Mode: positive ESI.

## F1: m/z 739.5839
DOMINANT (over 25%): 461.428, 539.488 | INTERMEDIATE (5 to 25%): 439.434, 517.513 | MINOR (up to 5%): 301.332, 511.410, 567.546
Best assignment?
The ion is C45H80NaO6+. A better scan would help confirm this. Some main peaks are unassigned, so the spectrum may be mixed. Eluted at 1490 s.

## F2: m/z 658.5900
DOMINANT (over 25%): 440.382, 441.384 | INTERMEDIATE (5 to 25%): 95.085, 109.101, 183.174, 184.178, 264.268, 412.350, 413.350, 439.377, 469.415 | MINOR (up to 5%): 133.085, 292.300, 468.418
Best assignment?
Low-mass fragments fit 109.101 C8H13+, 95.085 C7H11+. No confident formula. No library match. Eluted at 1464 s.

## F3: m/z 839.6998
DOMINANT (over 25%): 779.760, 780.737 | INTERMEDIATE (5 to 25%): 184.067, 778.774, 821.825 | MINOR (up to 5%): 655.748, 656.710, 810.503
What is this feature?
Tentative composition C49H96N2O6P+. A better scan would help confirm this. Some main peaks are unassigned, so the spectrum may be mixed. Eluted at 1408 s.

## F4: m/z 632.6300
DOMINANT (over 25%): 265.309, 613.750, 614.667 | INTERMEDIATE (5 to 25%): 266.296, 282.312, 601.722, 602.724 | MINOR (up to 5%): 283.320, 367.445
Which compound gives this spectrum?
Likely inorganic or metal-containing ion. (p = 0.80). Eluted at 1469 s.

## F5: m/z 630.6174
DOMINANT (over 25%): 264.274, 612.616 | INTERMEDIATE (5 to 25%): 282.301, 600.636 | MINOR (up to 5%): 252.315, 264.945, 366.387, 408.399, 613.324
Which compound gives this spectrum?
Tentative composition C42H80NO2+. A better scan would help confirm this. Eluted at 1466 s.

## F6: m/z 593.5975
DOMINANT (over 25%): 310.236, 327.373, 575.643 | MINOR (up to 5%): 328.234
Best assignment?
Tentative composition C38H77N2O2+. A better scan would help confirm this. Some main peaks are unassigned, so the spectrum may be mixed. Eluted at 1435 s.

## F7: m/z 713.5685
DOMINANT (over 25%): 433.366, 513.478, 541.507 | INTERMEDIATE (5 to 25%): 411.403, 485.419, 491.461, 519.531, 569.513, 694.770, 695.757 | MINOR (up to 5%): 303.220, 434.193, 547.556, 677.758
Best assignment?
The ion is C43H78NaO6+. A better scan would help confirm this. Eluted at 1479 s.

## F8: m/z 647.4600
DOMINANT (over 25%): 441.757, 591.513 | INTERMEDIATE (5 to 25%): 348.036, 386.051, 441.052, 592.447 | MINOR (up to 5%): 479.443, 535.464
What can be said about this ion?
The ion is C42H64O3P+. A better scan would help confirm this. Some main peaks are unassigned, so the spectrum may be mixed. Eluted at 1480 s.

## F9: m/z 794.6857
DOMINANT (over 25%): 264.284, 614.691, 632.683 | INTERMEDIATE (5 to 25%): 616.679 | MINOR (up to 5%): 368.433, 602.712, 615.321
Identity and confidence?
Tentative composition C48H92NO7+. A better scan would help confirm this. Eluted at 1466 s.

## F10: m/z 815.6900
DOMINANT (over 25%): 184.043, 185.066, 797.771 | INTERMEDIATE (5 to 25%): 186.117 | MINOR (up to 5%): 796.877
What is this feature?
Tentative composition C47H94N2O6P+. What was isolated is the M+2 isotope of that ion. Eluted at 1405 s.

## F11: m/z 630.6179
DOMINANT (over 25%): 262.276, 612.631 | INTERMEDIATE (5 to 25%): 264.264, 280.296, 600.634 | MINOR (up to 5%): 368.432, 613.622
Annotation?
Likely inorganic or metal-containing ion. (p = 0.80). Eluted at 1476 s.

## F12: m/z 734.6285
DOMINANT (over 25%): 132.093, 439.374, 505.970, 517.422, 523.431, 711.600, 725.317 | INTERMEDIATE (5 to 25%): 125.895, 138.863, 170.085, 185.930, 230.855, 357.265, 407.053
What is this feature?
Tentative composition C45H84NO6+. Eluted at 1486 s.

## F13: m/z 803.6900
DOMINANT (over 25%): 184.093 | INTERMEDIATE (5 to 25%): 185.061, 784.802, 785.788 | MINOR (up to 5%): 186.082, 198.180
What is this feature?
Tentative composition C46H94N2O6P+. What was isolated is the M+2 isotope of that ion. Eluted at 1434 s.

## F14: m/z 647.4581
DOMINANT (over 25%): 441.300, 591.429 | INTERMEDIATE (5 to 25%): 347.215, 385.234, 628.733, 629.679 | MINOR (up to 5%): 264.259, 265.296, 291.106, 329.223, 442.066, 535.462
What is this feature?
Tentative composition C42H64O3P+. A better scan would help confirm this. Eluted at 1489 s.

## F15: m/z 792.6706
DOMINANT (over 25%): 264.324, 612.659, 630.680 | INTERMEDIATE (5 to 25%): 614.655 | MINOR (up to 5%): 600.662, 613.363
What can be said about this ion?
The ion is C48H90NO7+. A better scan would help confirm this. Eluted at 1407 s.

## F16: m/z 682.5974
DOMINANT (over 25%): 383.354, 465.419, 521.495 [C34H65O3+] | INTERMEDIATE (5 to 25%): 493.477, 665.646 | MINOR (up to 5%): 311.331, 383.996, 411.442, 664.722
Annotation?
Tentative composition C41H80NO6+. (p = 0.61). Eluted at 1473 s.

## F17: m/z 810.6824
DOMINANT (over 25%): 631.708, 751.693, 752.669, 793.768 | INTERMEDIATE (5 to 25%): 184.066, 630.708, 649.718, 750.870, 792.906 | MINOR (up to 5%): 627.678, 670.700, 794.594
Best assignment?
Tentative composition C48H92NO8+. A better scan would help confirm this. Some main peaks are unassigned, so the spectrum may be mixed. Eluted at 1410 s.

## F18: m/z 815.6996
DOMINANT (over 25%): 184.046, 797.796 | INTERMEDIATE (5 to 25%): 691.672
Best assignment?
Tentative composition C47H96N2O6P+. Some main peaks are unassigned, so the spectrum may be mixed. Eluted at 1442 s.

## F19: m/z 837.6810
DOMINANT (over 25%): 654.617, 778.609 [C44H86NNaO6P+] | INTERMEDIATE (5 to 25%): 146.982 [C2H5NaO4P+] | MINOR (up to 5%): 614.624, 632.636, 837.683 [precursor]
Identity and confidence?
Likely the lipid SM 42:1;O2 (C47H95N2O6P, [M+Na]+). (p = 0.83). Eluted at 1462 s.

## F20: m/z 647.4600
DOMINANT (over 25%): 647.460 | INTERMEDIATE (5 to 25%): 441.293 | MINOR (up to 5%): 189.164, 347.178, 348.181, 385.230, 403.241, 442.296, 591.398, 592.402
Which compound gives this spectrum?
Mass differences fit C4H8 to 591.398. No confident formula. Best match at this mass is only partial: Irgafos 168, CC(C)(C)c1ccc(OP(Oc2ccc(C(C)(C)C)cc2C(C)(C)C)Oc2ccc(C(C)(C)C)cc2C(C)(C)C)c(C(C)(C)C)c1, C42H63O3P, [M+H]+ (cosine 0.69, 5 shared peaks). Eluted at 1479 s.

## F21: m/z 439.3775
DOMINANT (over 25%): 95.085 [C7H11+], 109.101 [C8H13+], 183.175 [C12H23O+], 439.379 [precursor] | INTERMEDIATE (5 to 25%): 97.101 [C7H13+], 123.117 [C9H15+], 165.164 [C12H21+] | MINOR (up to 5%): 155.143 [C10H19O+], 383.140
Annotation?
Tentative composition C27H51O4+. Likely class: Glycerolipids. (p = 0.80). Eluted at 1463 s.

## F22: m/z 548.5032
DOMINANT (over 25%): 107.049 [C7H7O+], 149.060 [C9H9O2+] | INTERMEDIATE (5 to 25%): 163.112 [C11H15O+], 167.071 [C9H11O3+], 264.269 [C18H34N+], 426.321, 530.530 | MINOR (up to 5%): 97.065, 99.044 [C5H7O2+], 109.099, 128.878, 218.884, 357.015, 456.945
Best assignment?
Likely Irganox 1076, CCCCCCCCCCCCCCCCCCOC(=O)CCc1cc(C(C)(C)C)c(O)c(C(C)(C)C)c1 or a close isomer (C35H62O3, [M+NH4]+). Likely class: Fatty Acyls. (p = 0.78). Eluted at 1407 s.
Chance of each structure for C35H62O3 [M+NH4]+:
- Irganox 1076, CCCCCCCCCCCCCCCCCCOC(=O)CCc1cc(C(C)(C)C)c(O)c(C(C)(C)C)c1, p=39%
- docosyl 3-(3-tert-butyl-4-hydroxyphenyl)propanoate, CCCCCCCCCCCCCCCCCCCCCCOC(=O)CCc1ccc(O)c(C(C)(C)C)c1, p=13%
- hexacosyl 3-(4-hydroxyphenyl)propanoate, CCCCCCCCCCCCCCCCCCCCCCCCCCOC(=O)CCc1ccc(O)cc1, p=7%
- CCCCCCCCCCCCCCC(CCC)OC(=O)CCc1cc(C(C)(C)C)c(O)c(C(C)(C)C)c1, p=4%
- CCCCCCCCCCCC(CCCCCC)OC(=O)CCc1cc(C(C)(C)C)c(O)c(C(C)(C)C)c1, p=4%
- something else, p=33%

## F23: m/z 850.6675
DOMINANT (over 25%): 790.776, 791.656 [C48H90NO5P+•] | INTERMEDIATE (5 to 25%): 184.062, 667.688 | MINOR (up to 5%): 526.452, 666.781
Identity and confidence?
A weak lead: PC 42:3, C50H94NO8P, [M+H-H2O]+. (p = 0.64). Eluted at 1432 s.

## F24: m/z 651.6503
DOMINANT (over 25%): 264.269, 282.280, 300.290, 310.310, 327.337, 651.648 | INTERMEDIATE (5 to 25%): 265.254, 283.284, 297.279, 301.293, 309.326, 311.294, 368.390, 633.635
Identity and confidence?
Likely inorganic or metal-containing ion. A better scan would help confirm this. (p = 0.78). Eluted at 1436 s.

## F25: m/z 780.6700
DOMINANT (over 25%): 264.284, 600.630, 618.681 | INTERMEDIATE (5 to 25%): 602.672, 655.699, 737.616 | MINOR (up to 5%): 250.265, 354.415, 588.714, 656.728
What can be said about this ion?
The ion is C47H90NO7+. A better scan would help confirm this. Eluted at 1443 s.

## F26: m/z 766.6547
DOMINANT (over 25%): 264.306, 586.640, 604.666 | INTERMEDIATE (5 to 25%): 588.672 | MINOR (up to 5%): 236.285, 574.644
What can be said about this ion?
The ion is C46H88NO7+. A better scan would help confirm this. Eluted at 1413 s.

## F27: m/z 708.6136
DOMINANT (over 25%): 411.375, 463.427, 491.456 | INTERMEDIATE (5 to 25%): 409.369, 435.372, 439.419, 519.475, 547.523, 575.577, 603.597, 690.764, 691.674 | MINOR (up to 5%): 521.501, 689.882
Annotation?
The ion is C43H82NO6+. A better scan would help confirm this. Eluted at 1486 s.

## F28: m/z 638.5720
DOMINANT (over 25%): 283.263 [C18H35O2+], 311.294 [C20H39O2+] | MINOR (up to 5%): 310.311 [C20H40NO+]
What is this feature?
Tentative composition C39H76NO5+. (p = 0.69). Eluted at 1410 s.

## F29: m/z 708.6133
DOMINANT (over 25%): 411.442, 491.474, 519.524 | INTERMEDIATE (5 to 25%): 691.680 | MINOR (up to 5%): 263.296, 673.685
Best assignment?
The ion is C43H82NO6+. A better scan would help confirm this. Eluted at 1476 s.

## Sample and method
Organism or sample type: Homo sapiens
Mass spectrometer: LTQ Velos ETD
Method: LC-MS/MS lipidomics, positive mode
Material: blood plasma
Project: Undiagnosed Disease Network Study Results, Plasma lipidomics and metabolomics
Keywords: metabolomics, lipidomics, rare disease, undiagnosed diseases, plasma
